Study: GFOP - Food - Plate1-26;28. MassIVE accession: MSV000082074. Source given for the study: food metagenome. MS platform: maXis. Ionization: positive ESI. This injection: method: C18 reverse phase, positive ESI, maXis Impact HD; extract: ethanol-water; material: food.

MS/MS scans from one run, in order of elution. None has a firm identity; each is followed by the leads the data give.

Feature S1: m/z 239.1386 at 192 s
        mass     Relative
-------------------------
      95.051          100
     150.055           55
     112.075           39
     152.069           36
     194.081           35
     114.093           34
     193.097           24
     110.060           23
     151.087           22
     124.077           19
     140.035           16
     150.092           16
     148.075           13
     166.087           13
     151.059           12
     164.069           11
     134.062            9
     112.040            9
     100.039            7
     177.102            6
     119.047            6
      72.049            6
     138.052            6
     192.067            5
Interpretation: Ion formula C12H19N2O3+; adduct and structure open.

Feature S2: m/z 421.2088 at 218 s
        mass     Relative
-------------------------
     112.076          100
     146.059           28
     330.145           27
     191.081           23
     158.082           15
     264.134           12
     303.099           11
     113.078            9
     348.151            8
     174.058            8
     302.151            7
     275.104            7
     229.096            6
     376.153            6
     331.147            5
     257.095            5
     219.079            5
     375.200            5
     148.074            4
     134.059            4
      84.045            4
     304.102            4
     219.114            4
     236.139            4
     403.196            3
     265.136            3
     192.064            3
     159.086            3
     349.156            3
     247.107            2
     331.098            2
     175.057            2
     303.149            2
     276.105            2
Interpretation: Formula candidates: C20H29N4O6+ (score 0.38, explains 72%). Neutral losses: C3H9NO2 to 330.145. Fragments with one fitting formula: 112.076 C6H10NO+.

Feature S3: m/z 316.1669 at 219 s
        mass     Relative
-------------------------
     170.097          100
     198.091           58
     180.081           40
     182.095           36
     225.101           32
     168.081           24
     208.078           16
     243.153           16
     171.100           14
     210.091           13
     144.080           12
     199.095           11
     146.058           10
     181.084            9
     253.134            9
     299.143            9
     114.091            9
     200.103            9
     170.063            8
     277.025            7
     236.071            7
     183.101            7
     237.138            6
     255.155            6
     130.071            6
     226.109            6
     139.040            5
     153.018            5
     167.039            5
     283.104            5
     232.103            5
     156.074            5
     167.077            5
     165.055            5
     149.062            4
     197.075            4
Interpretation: Formula candidates: C17H22N3O3+ (score 0.34, explains 48%). Fragments with one fitting formula: 170.097 C12H12N+.
